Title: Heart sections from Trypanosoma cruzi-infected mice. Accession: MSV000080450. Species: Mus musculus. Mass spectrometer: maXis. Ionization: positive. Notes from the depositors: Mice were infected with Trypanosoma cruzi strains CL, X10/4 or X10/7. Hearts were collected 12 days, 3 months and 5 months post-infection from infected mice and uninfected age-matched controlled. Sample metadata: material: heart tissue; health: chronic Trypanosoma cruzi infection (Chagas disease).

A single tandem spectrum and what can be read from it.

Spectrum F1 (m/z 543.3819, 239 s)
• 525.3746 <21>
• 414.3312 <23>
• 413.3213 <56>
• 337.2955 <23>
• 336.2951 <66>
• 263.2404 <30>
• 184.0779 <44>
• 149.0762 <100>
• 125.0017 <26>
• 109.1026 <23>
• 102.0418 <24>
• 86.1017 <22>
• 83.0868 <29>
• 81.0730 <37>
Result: The ion is C29H55N2O5S+. This scan alone may not settle the call.
